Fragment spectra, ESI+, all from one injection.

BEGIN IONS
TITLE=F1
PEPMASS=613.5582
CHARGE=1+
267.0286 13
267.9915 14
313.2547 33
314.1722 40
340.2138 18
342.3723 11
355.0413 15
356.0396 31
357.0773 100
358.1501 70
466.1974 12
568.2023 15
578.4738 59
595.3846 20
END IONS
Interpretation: Ion formula probably C37H74NO5+. The selected precursor is its M+1 isotope peak. Retention 8.7 min.

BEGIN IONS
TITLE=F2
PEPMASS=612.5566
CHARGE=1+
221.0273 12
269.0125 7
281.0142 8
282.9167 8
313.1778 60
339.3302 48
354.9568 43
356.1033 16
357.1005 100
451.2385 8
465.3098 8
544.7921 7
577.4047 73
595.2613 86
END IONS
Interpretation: Ion formula probably C37H74NO5+. A better scan would help confirm this. Some main peaks are unassigned, so the spectrum may be mixed. Retention 8.8 min.

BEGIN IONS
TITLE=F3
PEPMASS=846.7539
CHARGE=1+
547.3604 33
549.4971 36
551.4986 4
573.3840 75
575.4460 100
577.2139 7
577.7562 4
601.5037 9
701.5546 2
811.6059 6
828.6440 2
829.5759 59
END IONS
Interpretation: Ion formula probably C53H100NO6+. Some main peaks are unassigned, so the spectrum may be mixed. Retention 9.0 min.

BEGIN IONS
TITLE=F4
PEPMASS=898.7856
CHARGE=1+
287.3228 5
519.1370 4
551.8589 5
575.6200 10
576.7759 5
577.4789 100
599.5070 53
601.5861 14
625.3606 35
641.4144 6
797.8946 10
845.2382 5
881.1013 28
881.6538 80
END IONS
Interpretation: C57H104NO6+; most likely C57H100O6 as [M+NH4]+. No structure assigned. Retention 9.1 min.
Peaks:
- 577.4789 = C36H65O5+
- 599.5070 = C39H67O4+
- 601.5861 = C41H77O2+

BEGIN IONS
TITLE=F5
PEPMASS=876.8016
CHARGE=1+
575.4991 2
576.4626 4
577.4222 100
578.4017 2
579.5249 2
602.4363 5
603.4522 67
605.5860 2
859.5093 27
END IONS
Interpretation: Ion formula probably C55H106NO6+. A better scan would help confirm this. Some main peaks are unassigned, so the spectrum may be mixed. Retention 9.1 min.

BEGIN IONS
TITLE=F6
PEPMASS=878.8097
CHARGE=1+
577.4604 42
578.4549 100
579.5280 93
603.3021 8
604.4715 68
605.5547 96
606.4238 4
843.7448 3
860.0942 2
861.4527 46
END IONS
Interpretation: Ion formula probably C55H108NO6+. Some main peaks are unassigned, so the spectrum may be mixed. Retention 9.2 min.

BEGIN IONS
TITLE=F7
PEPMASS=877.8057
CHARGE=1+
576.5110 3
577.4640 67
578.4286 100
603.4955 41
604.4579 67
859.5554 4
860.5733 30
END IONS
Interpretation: Ion formula probably C55H106NO6+. The selected precursor is its M+1 isotope peak. Retention 9.2 min.

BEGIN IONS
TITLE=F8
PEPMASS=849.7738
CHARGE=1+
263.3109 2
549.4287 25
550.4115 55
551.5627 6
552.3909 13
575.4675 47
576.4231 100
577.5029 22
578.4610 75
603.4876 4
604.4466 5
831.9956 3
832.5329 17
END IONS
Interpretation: Ion formula probably C53H102NO6+. The selected precursor is its M+1 isotope peak. Retention 9.9 min.

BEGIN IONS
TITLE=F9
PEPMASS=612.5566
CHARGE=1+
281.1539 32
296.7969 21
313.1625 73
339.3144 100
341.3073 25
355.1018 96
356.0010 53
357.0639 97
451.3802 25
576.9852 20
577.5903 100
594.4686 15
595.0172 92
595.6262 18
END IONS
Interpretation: Ion formula probably C37H74NO5+. Some main peaks are unassigned, so the spectrum may be mixed. Retention 10.0 min.

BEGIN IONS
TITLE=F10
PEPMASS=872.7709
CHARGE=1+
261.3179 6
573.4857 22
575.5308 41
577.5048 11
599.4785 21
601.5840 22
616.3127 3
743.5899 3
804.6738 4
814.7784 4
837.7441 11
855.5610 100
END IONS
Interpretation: Ion formula probably C55H102NO6+. Some main peaks are unassigned, so the spectrum may be mixed. Retention 10.1 min.

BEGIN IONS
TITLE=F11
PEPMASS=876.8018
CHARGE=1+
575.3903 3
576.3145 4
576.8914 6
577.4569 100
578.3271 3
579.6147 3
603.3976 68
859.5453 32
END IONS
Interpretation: Ion formula probably C55H106NO6+. A better scan would help confirm this. Some main peaks are unassigned, so the spectrum may be mixed. Retention 10.3 min.

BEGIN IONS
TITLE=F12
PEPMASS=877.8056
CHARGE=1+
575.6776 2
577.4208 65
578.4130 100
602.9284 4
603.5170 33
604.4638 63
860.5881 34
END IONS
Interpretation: Ion formula probably C55H106NO6+. The selected precursor is its M+1 isotope peak. Retention 10.3 min.

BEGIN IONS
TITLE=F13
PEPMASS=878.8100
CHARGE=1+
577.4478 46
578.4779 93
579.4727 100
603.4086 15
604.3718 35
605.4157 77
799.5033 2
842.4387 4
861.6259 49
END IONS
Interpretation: Ion formula probably C55H106NO6+. The selected precursor is its M+2 isotope peak. Retention 10.3 min.

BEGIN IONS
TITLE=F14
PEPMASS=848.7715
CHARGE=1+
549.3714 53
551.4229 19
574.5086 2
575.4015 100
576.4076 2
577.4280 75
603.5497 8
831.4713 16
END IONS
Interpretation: Ion formula probably C53H102NO6+. A better scan would help confirm this. Some main peaks are unassigned, so the spectrum may be mixed. Retention 10.8 min.

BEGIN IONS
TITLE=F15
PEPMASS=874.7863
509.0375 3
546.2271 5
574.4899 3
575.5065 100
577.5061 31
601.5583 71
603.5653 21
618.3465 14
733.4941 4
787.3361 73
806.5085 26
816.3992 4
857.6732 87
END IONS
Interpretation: Ion formula probably C55H104NO6+. Retention 11.4 min.

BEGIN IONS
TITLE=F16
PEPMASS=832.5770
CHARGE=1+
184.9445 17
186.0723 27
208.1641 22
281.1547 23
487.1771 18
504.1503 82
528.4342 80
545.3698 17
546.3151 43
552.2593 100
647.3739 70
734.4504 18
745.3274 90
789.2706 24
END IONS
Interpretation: Ion formula probably C48H81NO8P+. The selected precursor is its M+2 isotope peak. Retention 11.7 min.

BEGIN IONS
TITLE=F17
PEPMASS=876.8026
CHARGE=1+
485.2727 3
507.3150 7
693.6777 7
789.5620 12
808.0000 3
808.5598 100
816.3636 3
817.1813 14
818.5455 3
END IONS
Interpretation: Ion formula probably C55H106NO6+. Some main peaks are unassigned, so the spectrum may be mixed. Retention 12.5 min.

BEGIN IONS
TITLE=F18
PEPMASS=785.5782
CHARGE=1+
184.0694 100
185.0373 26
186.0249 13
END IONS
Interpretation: Ion formula probably C43H82N2O8P+. Retention 13.0 min.

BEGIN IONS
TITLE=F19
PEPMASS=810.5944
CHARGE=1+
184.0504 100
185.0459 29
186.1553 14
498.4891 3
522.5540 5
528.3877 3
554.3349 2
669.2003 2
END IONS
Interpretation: A weak lead: PC 38:4, C46H84NO8P, [M+H]+. A better scan would help confirm this. Retention 13.1 min.
Peaks:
- 185.0459 = C8H9O5+

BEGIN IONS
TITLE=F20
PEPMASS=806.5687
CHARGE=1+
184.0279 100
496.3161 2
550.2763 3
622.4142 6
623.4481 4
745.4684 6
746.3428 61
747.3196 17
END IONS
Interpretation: Ion formula probably C46H81NO8P+. Likely class: Glycerophospholipids. A better scan would help confirm this. Retention 13.3 min.

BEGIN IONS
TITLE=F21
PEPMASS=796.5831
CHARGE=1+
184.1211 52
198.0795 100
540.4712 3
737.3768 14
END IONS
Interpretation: Ion formula probably C45H83NO8P+. A better scan would help confirm this. Retention 13.6 min.

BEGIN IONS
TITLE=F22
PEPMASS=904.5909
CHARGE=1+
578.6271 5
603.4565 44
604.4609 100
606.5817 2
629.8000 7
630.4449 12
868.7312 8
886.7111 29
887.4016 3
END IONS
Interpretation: A weak lead: PI 38:4, C47H83O13P, [M+NH4]+. Retention 13.8 min.
Peaks:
- 578.6271 = C39H80NO+

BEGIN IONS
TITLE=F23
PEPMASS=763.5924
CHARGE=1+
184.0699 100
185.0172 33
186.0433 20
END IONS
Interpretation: Ion formula probably C41H84N2O8P+. Retention 15.0 min.

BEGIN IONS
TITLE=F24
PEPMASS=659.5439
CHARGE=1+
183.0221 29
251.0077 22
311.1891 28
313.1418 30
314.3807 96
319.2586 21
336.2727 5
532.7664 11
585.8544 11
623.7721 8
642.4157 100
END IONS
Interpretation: Ion formula probably C41H72NO5+. The selected precursor is its M+1 isotope peak. Retention 15.5 min.

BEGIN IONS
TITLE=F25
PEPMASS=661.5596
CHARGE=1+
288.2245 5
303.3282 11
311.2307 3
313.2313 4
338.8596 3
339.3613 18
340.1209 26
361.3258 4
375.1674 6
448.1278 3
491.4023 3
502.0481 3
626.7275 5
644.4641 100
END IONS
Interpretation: Ion formula probably C41H74NO5+. The selected precursor is its M+1 isotope peak. Retention 16.1 min.

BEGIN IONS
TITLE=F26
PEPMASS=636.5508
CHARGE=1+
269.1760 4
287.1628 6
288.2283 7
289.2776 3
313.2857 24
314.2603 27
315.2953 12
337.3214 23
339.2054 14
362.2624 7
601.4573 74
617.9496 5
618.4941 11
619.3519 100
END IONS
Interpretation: Ion formula probably C39H74NO5+. A better scan would help confirm this. Some main peaks are unassigned, so the spectrum may be mixed. Retention 16.2 min.

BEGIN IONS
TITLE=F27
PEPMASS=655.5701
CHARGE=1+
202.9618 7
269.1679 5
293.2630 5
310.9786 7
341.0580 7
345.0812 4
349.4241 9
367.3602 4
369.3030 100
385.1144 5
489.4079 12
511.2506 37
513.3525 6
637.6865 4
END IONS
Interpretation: Ion formula probably C39H76NO6+. The selected precursor is its M+1 isotope peak. Retention 16.8 min.

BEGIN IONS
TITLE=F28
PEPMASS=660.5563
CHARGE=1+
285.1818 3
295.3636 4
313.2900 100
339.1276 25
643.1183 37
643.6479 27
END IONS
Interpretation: Ion formula probably C39H75NNaO5+. Another ion of the same compound would help confirm this. Retention 17.0 min.
Peaks:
- 313.2900 = C23H37+

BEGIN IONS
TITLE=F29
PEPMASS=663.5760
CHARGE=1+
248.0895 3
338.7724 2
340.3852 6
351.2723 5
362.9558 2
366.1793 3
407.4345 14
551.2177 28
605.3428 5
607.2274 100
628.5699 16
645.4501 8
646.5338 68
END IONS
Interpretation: Ion formula probably C41H76NO5+. The selected precursor is its M+1 isotope peak. Retention 17.0 min.

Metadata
Sample origin: Mus musculus
Acquired on: LTQ-FT Thermo Scientific
Preparation in this study: Lipid droplets isolated from mouse liver, lipids extracted, diluted 1:50 for TG and 1:3 for phospholipids; reverse-phase C18 UHPLC (Hypersil GOLD) with positive ESI on LTQ-FT Ultra.
Method: phospholipid positive mode LC-MS, FT-ICR
Material: hepatocyte lipid droplets
Genotype: wild type
Treatment: fed high-fat diet
Project: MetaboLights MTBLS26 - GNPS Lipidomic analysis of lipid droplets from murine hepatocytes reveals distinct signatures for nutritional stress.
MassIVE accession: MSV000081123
